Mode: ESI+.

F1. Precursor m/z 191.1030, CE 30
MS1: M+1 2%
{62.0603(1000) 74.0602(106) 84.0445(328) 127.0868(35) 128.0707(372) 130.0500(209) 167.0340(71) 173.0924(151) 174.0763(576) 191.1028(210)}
Tentatively n5-(2-hydroxyethyl)-l-glutamine, NC(CCC(=O)NCCO)C(=O)O (C7H14N2O4, [M+H]+). Likely class: Carboxylic acids and derivatives. Confidence 0.65. Observed at 8.4 min.
Peak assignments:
  62.0603: C2H8NO+
  74.0602: C3H8NO+
  84.0445: C4H6NO+
  128.0707: C6H10NO2+ (loss of CH5NO2)
  130.0500: C5H8NO3+ (loss of C2H7NO)
  173.0924: C7H13N2O3+ (loss of H2O)
  174.0763: C7H12NO4+ (loss of NH3)
  191.1028: C7H15N2O4+ precursor
Structure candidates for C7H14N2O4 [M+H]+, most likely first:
  n5-(2-hydroxyethyl)-l-glutamine, NC(CCC(=O)NCCO)C(=O)O 65%
  2-amino-5-(2-aminoethoxy)-5-oxopentanoic acid, NCCOC(=O)CCC(N)C(=O)O 12%
  other 23%

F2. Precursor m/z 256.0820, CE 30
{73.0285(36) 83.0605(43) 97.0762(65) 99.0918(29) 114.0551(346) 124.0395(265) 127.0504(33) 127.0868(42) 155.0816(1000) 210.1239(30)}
Composition C11H14NO6+; not identified further. This scan alone may not settle the call. The spectrum may be mixed. Observed at 8.4 min.

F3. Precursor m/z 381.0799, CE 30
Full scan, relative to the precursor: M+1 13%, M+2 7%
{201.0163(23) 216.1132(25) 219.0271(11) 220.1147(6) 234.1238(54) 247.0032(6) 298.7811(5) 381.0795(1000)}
Ion formula probably C15H18NaO10+. This scan alone may not settle the call. Observed at 8.4 min.

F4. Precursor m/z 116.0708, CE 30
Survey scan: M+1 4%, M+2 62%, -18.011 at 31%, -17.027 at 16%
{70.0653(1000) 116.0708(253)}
C5H10NO2+; most likely C5H9NO2 as [M+H]+. No structure assigned. Likely class: Carboxylic acids and derivatives. This scan alone may not settle the call. Confidence 0.73. Observed at 8.4 min.
Peak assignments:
  70.0653: C4H8N+ (loss of CH2O2)
  116.0708: C5H10NO2+ precursor
Structure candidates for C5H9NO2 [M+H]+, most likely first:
  Proline, O=C(O)C1CCCN1 32%
  other 68%

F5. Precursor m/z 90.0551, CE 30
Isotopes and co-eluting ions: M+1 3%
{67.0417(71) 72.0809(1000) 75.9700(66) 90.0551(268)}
Ion formula probably C3H8NO2+. Much of the strong signal is not assigned to this ion. Observed at 8.4 min.

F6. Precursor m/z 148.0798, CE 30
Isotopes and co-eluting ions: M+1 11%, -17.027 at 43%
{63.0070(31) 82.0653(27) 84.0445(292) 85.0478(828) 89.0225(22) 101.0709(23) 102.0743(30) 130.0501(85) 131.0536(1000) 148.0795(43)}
Neutral losses: NH3 to 131.0536. Observed at 8.4 min.

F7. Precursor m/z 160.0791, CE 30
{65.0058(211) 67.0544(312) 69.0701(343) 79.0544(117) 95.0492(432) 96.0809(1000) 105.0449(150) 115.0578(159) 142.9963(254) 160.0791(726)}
Tentatively 6-methylsulfinylhexanenitrile, C[S+]([O-])CCCCCC#N (C7H13NOS, [M+H]+). Confidence 0.51. Observed at 8.5 min.
Peak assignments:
  65.0058: CH5OS+ (loss of C6H9N)
  67.0544: C5H7+ (loss of C2H7NOS)
  69.0701: C5H9+ (loss of C2H5NOS)
  79.0544: C6H7+ (loss of CH7NOS)
  95.0492: C6H7O+ (loss of CH7NS)
  96.0809: C6H10N+ (loss of CH4OS)
  115.0578: C6H11S+ (loss of CH3NO)
  160.0791: C7H14NOS+ precursor
Structure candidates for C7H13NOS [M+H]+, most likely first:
  6-methylsulfinylhexanenitrile, C[S+]([O-])CCCCCC#N 51%
  6-(methylthio)hexanenitrile oxide, CSCCCCCC#[N+][O-] 7%
  other 42%

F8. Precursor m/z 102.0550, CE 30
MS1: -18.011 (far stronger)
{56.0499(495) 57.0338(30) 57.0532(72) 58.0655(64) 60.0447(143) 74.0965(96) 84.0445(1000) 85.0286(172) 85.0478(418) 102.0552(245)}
C4H8NO2+; most likely C4H7NO2 as [M+H]+. No structure assigned. Confidence 0.76. Observed at 8.5 min.
Peak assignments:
  56.0499: C3H6N+ (loss of CH2O2)
  58.0655: C3H8N+ (loss of CO2)
  60.0447: C2H6NO+ (loss of C2H2O)
  84.0445: C4H6NO+ (loss of H2O)
  85.0286: C4H5O2+ (loss of NH3)
  102.0552: C4H8NO2+ precursor

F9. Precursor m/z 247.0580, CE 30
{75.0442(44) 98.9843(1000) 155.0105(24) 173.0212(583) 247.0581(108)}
[M+H]+ of C6H15O8P, probably glycero-3-phospho-(1'-glycerol), O=P(O)(OCC(O)CO)OCC(O)CO. Confidence 0.72. Observed at 8.5 min.
Peak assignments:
  75.0442: C3H7O2+
  98.9843: H4O4P+
  173.0212: C3H10O6P+ (loss of C3H6O2)
  247.0581: C6H16O8P+ precursor
Structure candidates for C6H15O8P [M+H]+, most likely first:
  glycero-3-phospho-(1'-glycerol), O=P(O)(OCC(O)CO)OCC(O)CO 72%
  O=P(O)(OCC(O)CO)OC(CO)CO 4%
  other 24%

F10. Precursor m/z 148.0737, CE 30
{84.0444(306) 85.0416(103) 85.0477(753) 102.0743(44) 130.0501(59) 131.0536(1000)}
Low-mass fragments fit 84.0444 C4H6NO+. The spectrum may be mixed. Observed at 8.5 min.

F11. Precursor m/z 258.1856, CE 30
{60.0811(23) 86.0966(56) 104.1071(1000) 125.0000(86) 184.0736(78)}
Formula candidates: C17H24NO+ (score 0.88, explains 71%). If C17H24NO+: fragments: 104.1071 C5H14NO+, 86.0966 C5H12N+. The spectrum may be mixed. Observed at 8.5 min.

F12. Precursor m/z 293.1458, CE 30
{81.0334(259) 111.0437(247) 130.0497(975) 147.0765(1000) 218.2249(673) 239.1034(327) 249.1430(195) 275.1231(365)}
Composition C10H21N4O6+; not identified further. Likely class: Carboxylic acids and derivatives. This scan alone may not settle the call. Confidence 0.94. Observed at 8.5 min.
Peak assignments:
  81.0334: C5H5O+
  111.0437: C6H7O2+
  130.0497: C5H8NO3+
  147.0765: C5H11N2O3+

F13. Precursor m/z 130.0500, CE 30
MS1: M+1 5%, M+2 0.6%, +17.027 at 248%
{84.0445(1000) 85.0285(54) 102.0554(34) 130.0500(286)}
Composition C5H8NO3+; not identified further. Confidence 1.00. Observed at 8.6 min.
Peak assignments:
  84.0445: C4H6NO+ (loss of CH2O2)
  85.0285: C4H5O2+ (loss of CH3NO)
  130.0500: C5H8NO3+ precursor
Structure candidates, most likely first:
  glutamic acid, NC(CCC(=O)O)C(=O)O as [M+H-H2O]+ 30%
  2-methylidene-1,3-oxazolidine-4-carboxylic acid, C=C1NC(C(=O)O)CO1 as [M+H]+ 7%
  Pyroglutamic acid, O=C1CCC(C(=O)O)N1 as [M+H]+ 5%
  other 58%

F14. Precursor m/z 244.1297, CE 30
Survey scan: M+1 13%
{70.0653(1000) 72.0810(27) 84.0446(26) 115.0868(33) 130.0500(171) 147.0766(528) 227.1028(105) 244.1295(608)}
Likely Pro-Gln, NC(=O)CCC(NC(=O)C1CCCN1)C(=O)O or a close isomer (C10H17N3O4, [M+H]+). Confidence 0.84. Observed at 8.6 min.
Peak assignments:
  70.0653: C4H8N+
  130.0500: C5H8NO3+
  147.0766: C5H11N2O3+ (loss of C5H7NO)
  227.1028: C10H15N2O4+ (loss of NH3)
  244.1295: C10H18N3O4+ precursor
Structure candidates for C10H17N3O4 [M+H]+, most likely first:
  Pro-Gln, NC(=O)CCC(NC(=O)C1CCCN1)C(=O)O 84%
  other 16%

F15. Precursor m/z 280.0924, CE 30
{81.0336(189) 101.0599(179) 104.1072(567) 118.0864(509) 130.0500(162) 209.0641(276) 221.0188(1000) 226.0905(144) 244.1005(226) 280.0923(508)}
[M+Na]+ of C8H20NO6P; a weak lead is Glycero-3-phosphocholine, C[N+](C)(C)CCOP(=O)([O-])OCC(O)CO or something close to it. Confidence 0.69. The spectrum may be mixed. Observed at 8.6 min.
Peak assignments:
  81.0336: C5H5O+
  101.0599: C5H9O2+
  104.1072: C5H14NO+
  118.0864: C5H12NO2+
  130.0500: C5H8NO3+
  221.0188: C5H11NaO6P+ (loss of C3H9N)
  280.0923: C8H20NNaO6P+ precursor
Structure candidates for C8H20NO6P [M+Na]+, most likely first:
  Glycero-3-phosphocholine, C[N+](C)(C)CCOP(=O)([O-])OCC(O)CO 25%
  beta-glycerylphosphocholine, C[N+](C)(C)CCOP(=O)([O-])OC(CO)CO 3%
  other 72%

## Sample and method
Organism: Arabidopsis thaliana
Mass spectrometer: Thermo Q Exactive HF hybrid Orbitrap
Material: plant tissue
Method: HILIC amide, positive mode
Project: Arabidopsis Nit1 knockout metabolomics
